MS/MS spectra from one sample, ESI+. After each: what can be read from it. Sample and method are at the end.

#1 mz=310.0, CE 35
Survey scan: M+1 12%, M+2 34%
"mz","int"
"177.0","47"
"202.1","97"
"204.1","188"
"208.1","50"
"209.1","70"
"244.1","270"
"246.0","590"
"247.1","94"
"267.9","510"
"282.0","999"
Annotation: Reads as inorganic or metal-containing ion. A better scan would help confirm this. It comes off at 1.1 min.

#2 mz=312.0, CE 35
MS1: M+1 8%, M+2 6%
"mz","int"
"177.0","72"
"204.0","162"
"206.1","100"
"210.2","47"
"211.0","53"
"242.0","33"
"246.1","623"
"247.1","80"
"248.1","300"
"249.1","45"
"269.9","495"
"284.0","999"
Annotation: Reads as inorganic or metal-containing ion. A better scan would help confirm this. It comes off at 1.1 min.

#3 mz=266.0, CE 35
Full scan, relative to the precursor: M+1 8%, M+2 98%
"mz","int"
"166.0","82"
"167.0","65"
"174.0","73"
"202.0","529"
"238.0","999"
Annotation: Reads as inorganic or metal-containing ion. It comes off at 1.1 min.

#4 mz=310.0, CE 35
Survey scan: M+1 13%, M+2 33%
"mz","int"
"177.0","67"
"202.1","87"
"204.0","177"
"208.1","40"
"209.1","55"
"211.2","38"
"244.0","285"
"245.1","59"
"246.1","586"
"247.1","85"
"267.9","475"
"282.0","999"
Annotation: Reads as inorganic or metal-containing ion. A better scan would help confirm this. It comes off at 1.1 min.

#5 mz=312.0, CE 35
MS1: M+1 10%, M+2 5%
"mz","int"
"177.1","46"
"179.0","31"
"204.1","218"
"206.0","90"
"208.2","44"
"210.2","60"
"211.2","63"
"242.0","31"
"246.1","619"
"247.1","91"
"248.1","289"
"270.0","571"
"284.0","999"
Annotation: Reads as inorganic or metal-containing ion. A better scan would help confirm this. It comes off at 1.2 min.

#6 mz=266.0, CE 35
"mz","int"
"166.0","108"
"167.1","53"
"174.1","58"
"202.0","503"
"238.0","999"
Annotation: Reads as inorganic or metal-containing ion. A better scan would help confirm this. It comes off at 1.2 min.

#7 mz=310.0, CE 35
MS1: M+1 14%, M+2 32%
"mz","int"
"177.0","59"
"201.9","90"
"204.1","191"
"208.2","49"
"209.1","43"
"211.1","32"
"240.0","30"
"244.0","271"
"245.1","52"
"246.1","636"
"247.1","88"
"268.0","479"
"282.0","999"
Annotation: Reads as inorganic or metal-containing ion. A better scan would help confirm this. It comes off at 1.2 min.

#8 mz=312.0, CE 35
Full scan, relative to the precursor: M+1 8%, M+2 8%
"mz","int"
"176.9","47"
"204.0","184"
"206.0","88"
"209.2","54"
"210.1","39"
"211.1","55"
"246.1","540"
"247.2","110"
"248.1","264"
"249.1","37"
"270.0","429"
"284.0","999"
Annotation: Reads as inorganic or metal-containing ion. A better scan would help confirm this. It comes off at 1.2 min.

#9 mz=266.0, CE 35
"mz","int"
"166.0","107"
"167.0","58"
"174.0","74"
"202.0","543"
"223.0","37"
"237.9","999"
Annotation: Reads as inorganic or metal-containing ion. A better scan would help confirm this. It comes off at 1.2 min.

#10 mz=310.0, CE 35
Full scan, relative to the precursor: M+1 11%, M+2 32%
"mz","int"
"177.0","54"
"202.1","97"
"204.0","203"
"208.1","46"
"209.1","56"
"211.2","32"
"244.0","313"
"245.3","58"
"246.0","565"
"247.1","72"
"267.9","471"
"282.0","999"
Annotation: Reads as inorganic or metal-containing ion. A better scan would help confirm this. It comes off at 1.2 min.

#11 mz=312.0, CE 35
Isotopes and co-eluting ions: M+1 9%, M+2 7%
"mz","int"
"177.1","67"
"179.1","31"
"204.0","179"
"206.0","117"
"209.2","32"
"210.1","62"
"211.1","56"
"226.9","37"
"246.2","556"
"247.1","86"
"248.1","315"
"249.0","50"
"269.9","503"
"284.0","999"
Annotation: Reads as inorganic or metal-containing ion. A better scan would help confirm this. It comes off at 1.2 min.

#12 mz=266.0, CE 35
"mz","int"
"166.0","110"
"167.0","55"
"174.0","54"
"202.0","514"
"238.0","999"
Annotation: Reads as inorganic or metal-containing ion. A better scan would help confirm this. It comes off at 1.2 min.

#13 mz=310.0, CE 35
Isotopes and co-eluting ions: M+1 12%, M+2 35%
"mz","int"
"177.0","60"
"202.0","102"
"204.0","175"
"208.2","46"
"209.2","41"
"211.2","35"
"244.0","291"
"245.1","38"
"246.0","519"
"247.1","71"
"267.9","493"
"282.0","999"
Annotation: Reads as inorganic or metal-containing ion. A better scan would help confirm this. It comes off at 1.2 min.

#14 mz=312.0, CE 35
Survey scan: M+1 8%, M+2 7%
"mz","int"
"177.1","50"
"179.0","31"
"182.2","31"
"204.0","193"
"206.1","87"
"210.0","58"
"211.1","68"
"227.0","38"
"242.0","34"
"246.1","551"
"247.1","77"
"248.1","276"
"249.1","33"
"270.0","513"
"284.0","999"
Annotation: Reads as inorganic or metal-containing ion. A better scan would help confirm this. It comes off at 1.2 min.

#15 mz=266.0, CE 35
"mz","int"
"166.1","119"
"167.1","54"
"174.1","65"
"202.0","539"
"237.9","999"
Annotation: Reads as inorganic or metal-containing ion. A better scan would help confirm this. It comes off at 1.2 min.

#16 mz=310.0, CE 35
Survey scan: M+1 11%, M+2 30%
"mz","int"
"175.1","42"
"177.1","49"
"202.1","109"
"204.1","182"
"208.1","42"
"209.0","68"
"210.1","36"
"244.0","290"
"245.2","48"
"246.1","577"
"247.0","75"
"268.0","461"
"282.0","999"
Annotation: Reads as inorganic or metal-containing ion. A better scan would help confirm this. It comes off at 1.2 min.

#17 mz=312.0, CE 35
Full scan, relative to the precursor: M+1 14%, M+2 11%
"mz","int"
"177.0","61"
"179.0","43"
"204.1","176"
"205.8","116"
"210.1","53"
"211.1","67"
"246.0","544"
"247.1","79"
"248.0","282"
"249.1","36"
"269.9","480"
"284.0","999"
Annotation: Reads as inorganic or metal-containing ion. A better scan would help confirm this. It comes off at 1.3 min.

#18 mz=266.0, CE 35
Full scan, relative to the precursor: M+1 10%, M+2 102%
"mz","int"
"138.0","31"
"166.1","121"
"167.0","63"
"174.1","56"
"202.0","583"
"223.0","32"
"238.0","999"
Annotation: Reads as inorganic or metal-containing ion. A better scan would help confirm this. It comes off at 1.3 min.

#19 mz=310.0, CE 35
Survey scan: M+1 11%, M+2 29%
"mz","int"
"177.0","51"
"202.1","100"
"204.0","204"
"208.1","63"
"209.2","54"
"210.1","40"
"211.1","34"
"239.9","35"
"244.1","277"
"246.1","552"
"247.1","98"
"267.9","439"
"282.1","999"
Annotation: Reads as inorganic or metal-containing ion. A better scan would help confirm this. It comes off at 1.3 min.

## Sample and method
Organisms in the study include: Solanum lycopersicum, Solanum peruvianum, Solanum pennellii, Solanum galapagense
Mass spectrometer: LTQ-FT (Thermo Fisher Scientific)
Sample: cultivar: LA1408; organism: Solanum galapagense; tissue: fruit
Data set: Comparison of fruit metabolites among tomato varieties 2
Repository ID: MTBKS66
